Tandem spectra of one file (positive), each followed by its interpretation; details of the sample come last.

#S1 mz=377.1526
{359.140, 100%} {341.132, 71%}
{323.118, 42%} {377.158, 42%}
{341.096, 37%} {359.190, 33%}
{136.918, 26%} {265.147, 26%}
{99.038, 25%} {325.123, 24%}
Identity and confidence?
Losses from the precursor: H2O to 359.140, 2 H2O to 341.132, 3 H2O to 323.118. It comes off at 5.5 min.

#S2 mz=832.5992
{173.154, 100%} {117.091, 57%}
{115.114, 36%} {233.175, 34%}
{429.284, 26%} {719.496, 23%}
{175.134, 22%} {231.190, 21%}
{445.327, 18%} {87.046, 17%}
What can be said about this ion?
Low-mass fragments fit 115.114 C7H15O+. It comes off at 8.6 min.

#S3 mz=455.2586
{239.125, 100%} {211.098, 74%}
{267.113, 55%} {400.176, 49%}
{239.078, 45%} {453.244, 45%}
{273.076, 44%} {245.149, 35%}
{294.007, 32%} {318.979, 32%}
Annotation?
Ion formula probably C22H40NaO8+. This scan alone may not settle the call. It comes off at 4.3 min.

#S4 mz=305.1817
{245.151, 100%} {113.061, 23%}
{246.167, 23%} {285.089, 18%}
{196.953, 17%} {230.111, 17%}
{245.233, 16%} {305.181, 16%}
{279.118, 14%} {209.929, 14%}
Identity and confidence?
Ranked ion formulas (unconfirmed): C12H25N4O5+ (score 0.09, explains 52%). It comes off at 4.0 min.

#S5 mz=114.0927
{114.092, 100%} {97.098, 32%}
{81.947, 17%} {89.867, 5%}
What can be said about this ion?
Ion formula probably C6H12NO+. Possibly formed in the source. It comes off at 4.8 min.

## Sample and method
Organism or sample type: Homo sapiens
Mass spectrometer: maXis
Sample: material: skin swab, upper back; clinical group: healthy; time: Week 6; method: reverse phase C18, positive ESI, Maxis Impact II
Dataset: Lululemon clothes study
Accession: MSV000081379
